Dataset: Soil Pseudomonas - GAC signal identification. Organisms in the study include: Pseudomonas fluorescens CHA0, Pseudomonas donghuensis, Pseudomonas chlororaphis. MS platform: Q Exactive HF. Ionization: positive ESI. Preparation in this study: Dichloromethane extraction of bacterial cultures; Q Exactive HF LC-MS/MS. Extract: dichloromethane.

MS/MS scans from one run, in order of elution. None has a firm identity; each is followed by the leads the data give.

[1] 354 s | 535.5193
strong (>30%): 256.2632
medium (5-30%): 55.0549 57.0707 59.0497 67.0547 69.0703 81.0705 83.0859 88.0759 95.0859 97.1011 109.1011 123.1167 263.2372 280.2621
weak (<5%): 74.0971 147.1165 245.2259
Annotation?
Candidate ion formulas, none certain: C34H67N2O2+ (66% of fragment height). Under C34H67N2O2+: peaks explained: 263.2372 C18H31O+, 256.2632 C16H34NO+, 245.2259 C18H29+, 147.1165 C11H15+, 123.1167 C9H15+, 109.1011 C8H13+, 97.1011 C7H13+, 95.0859 C7H11+, 88.0759 C4H10NO+, 83.0859 C6H11+, 81.0705 C6H9+, 74.0971 C4H12N+, 69.0703 C5H9+, 67.0547 C5H7+, 59.0497 C3H7O+, 57.0707 C4H9+, 55.0549 C4H7+. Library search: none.

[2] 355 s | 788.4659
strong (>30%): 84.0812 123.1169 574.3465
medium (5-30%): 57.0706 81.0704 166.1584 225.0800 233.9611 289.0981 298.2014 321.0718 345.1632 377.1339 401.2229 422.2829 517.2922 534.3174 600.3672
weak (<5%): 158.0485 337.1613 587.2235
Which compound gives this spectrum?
Fragments with one fitting formula: 123.1169 C9H15+, 84.0812 C5H10N+, 81.0704 C6H9+. No formula scored well. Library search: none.

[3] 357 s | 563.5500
strong (>30%): 55.0549 [C4H7+] 57.0705 [C4H9+] 69.0704 [C5H9+] 71.0861 [C5H11+] 81.0703 [C6H9+] 83.0860 [C6H11+] 84.0893 95.0859 [C7H11+] 97.1015 [C7H13+] 98.1048 109.1013 [C8H13+] 111.1169 [C8H15+] 114.0915 [C6H12NO+] 135.1167 [C10H15+] 248.2451 266.2556 282.2789 [C18H36NO+] 283.2821 284.2850
medium (5-30%): 67.0547 [C5H7+] 70.0737 85.1016 [C6H13+] 96.0891 97.0651 [C6H9O+] 100.0760 [C5H10NO+] 111.0807 [C7H11O+] 112.1203 121.1013 [C9H13+] 122.1045 136.1200 149.1324 [C11H17+] 150.1359 247.2418 [C18H31+] 249.2487 265.2513 267.2589
Annotation?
Composition C36H71N2O2+; not identified further. Likely class: Fatty Acyls. Estimated probability 1.00.
